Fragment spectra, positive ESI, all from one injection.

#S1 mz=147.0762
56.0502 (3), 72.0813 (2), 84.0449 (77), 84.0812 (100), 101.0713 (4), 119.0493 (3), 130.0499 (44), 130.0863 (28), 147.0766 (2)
Neutral losses: NH3 to 130.0499. Composition C5H11N2O3+; not identified further. Observed at 0.4 min.

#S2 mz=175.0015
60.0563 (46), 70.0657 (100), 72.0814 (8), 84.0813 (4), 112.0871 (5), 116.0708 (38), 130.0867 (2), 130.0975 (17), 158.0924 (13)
Not annotated. Observed at 0.4 min.

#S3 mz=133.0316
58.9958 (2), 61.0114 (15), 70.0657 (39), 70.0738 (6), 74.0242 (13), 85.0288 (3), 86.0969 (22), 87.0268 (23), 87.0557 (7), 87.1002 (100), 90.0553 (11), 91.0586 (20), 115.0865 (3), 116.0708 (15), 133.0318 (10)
Neutral losses: CH2O2 to 87.0268. Small ions: 87.0557 C3H7N2O+. Observed at 0.4 min.

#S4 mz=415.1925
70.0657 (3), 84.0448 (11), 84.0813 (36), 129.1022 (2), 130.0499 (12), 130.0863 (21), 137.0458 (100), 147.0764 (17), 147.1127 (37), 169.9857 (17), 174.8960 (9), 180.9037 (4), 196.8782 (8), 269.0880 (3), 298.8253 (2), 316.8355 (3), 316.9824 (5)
Small ions: 147.1127 C6H15N2O2+, 147.0764 C5H11N2O3+, 84.0813 C5H10N+. Possible markers: 84.0813 (lysine or pipecolate immonium). Ranked ion formulas (unconfirmed): C16H27N6O7+ (79% of fragment height). Observed at 0.4 min.

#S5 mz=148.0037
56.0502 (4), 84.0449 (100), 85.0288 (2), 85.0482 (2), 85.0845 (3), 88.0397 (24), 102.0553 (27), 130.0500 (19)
Best ion formula, uncertain: C2H7NNaO3S+. Some main peaks are unassigned, so the spectrum may be mixed. Observed at 0.4 min.

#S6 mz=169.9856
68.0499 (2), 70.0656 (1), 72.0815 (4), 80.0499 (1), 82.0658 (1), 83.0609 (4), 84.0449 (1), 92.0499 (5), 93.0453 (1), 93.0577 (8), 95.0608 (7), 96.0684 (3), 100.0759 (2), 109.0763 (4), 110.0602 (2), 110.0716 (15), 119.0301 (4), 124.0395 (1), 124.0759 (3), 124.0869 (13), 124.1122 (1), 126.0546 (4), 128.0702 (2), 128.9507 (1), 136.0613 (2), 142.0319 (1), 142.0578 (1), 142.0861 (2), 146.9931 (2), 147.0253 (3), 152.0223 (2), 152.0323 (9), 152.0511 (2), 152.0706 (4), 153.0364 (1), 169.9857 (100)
Unassigned. Observed at 0.4 min.

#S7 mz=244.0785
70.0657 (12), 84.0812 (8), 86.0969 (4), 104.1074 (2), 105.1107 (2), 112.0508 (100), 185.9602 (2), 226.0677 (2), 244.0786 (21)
Ion C8H15NNaO6+, likely [M+Na]+ of C8H15NO6; structure open. This scan alone may not settle the call. (p = 0.92). Observed at 0.4 min.
Ranked candidates for C8H15NO6 [M+Na]+: N-acetylglucosamine, CC(=O)NC1C(O)OC(CO)C(O)C1O 0.43; N-Acetyl-D-Mannosamine, CC(=O)NC(C=O)C(O)C(O)C(O)CO 0.07; CN(C=O)C1C(O)OC(CO)C(O)C1O 0.06; not listed 0.44

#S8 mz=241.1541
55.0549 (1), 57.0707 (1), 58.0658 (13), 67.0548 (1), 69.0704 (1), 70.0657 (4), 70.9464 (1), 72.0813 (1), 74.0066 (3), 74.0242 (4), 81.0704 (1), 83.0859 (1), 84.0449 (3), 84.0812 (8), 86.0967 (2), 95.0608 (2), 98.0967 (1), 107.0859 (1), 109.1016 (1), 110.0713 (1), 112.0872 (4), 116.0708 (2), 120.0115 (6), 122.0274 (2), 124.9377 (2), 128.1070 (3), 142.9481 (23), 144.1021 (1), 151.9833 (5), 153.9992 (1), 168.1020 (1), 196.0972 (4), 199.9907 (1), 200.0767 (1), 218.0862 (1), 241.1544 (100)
Neutral losses: C2H7N to 196.0972. Best ion formula, uncertain: C12H21N2O3+. The call may need more than this one scan. Observed at 0.4 min.

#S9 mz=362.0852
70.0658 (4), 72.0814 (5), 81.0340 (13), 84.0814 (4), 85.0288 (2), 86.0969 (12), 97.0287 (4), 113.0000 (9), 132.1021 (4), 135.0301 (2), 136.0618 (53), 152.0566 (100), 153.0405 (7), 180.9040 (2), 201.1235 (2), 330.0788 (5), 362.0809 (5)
Fragments: 136.0618 C5H6N5+, 81.0340 C5H5O+. Best ion formula, uncertain: C11H17N5O7P+. Class: Purine nucleotides. (p = 0.57). Observed at 0.4 min.
Ranked candidates for C11H16N5O7P [M+H]+: COP(=O)(O)OC1C(CO)OC(n2cnc3c(N)ncnc32)C1O 0.30; COP(=O)(O)OCC1OC(n2cnc3c(N)ncnc32)C(O)C1O 0.03; not listed 0.67

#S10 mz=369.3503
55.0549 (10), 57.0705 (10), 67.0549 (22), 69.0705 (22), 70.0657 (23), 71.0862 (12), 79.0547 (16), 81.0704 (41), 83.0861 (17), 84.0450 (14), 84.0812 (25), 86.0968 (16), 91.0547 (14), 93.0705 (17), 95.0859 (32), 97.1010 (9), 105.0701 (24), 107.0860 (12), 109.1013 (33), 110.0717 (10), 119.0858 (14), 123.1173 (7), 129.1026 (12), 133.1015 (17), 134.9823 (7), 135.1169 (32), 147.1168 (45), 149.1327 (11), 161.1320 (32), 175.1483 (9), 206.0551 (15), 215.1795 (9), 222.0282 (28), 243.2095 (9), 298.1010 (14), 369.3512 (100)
Small ions: 147.1168 C11H15+, 109.1013 C8H13+, 81.0704 C6H9+. Observed at 0.5 min.

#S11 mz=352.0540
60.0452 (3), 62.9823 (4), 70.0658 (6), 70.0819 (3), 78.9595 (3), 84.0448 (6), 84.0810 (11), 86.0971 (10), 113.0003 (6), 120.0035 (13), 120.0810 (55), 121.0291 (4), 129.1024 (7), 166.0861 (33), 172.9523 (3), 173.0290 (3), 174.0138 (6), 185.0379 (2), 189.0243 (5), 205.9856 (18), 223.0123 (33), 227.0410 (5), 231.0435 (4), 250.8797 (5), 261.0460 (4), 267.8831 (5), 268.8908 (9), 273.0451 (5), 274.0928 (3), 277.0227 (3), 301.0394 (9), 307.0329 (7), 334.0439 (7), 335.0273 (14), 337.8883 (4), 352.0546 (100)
Neutral losses: H2O to 334.0439, CH3NO to 307.0329, C5H7NO3 to 223.0123. Small ions: 120.0810 C8H10N+, 86.0971 C5H12N+, 84.0810 C5H10N+. Possible markers: 120.0810 (phenylalanine immonium), 86.0971 (leucine or isoleucine immonium), 84.0810 (lysine or pipecolate immonium). Ranked ion formulas (unconfirmed): C10H15N3O9P+ (81% of fragment height). Observed at 0.5 min.

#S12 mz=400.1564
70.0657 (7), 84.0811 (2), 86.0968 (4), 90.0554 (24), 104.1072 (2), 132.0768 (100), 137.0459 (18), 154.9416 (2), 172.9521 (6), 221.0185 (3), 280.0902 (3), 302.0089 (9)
Small ions: 90.0554 C3H8NO2+, 70.0657 C4H8N+. Observed at 0.5 min.

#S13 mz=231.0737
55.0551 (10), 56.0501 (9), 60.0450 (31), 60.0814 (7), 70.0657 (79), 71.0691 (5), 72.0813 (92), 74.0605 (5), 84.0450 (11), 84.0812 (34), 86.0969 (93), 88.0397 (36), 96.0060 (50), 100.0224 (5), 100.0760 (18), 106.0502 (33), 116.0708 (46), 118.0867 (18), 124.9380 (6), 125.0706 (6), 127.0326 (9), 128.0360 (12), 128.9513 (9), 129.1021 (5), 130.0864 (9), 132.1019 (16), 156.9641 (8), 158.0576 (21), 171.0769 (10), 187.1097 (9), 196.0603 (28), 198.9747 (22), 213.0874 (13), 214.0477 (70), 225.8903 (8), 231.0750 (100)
Neutral losses: NH3 to 214.0477. Fragments: 214.0477 C10H9NNaO3+, 72.0813 C4H10N+, 70.0657 C4H8N+. Composition C10H12N2NaO3+; not identified further. (p = 0.91). Observed at 0.5 min.

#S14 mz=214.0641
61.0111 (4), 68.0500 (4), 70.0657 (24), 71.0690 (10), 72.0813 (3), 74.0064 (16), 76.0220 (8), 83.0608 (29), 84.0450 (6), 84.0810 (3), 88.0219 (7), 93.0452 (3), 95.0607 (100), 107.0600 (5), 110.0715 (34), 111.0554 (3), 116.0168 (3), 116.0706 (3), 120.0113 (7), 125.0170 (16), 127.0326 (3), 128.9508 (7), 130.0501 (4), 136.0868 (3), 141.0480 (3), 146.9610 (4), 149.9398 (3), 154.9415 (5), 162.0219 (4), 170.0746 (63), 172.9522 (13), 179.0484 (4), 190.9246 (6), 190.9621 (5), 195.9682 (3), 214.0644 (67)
Neutral losses: CO2 to 170.0746. Ion C8H12N3O2S+, likely [M+H]+ of C8H11N3O2S; structure open. Class: Carboxylic acids and derivatives. This scan alone may not settle the call. (p = 0.90). Observed at 0.5 min.
Ranked candidates for C8H11N3O2S [M+H]+: O=C(O)C1CSC(Cc2cnc[nH]2)N1 (in silico) 0.15; O=C(O)C1(Cc2cnc[nH]2)NCCS1 0.03; not listed 0.82

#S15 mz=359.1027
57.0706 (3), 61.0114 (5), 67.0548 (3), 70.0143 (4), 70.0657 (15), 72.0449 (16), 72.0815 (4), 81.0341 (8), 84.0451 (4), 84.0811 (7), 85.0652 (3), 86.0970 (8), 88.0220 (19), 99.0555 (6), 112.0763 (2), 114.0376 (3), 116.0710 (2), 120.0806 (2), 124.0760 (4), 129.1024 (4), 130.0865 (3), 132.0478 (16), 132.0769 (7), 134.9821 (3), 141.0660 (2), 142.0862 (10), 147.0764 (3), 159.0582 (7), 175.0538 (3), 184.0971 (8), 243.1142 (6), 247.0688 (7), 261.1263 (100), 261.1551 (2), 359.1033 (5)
Neutral losses: H3PO4 to 261.1263. [M+H]+ of C11H23N2O7PS, probably Phosphopantetheine, CC(C)(COP(=O)(O)O)C(O)C(=O)NCCC(=O)NCCS. (p = 0.78). Observed at 0.5 min.
Ranked candidates for C11H23N2O7PS [M+H]+: Phosphopantetheine, CC(C)(COP(=O)(O)O)C(O)C(=O)NCCC(=O)NCCS 0.78; not listed 0.22

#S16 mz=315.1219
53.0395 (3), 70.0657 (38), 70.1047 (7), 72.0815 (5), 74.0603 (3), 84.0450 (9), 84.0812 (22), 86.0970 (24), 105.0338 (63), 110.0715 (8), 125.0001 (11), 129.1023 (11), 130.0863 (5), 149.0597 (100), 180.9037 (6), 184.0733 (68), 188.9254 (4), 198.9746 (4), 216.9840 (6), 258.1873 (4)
Small ions: 86.0970 C5H12N+, 84.0812 C5H10N+, 70.0657 C4H8N+. Possible markers: 84.0812 (lysine or pipecolate immonium), 70.0657 (proline immonium). Observed at 0.5 min.

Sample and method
Source: Golden Syrian hamster
Instrument: Q Exactive Plus
Study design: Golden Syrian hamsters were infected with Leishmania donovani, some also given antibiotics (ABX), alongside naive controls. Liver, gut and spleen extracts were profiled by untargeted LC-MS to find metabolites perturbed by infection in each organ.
Treatment: antibiotics
Material: gut
Health: infected with Leishmania donovani
Method: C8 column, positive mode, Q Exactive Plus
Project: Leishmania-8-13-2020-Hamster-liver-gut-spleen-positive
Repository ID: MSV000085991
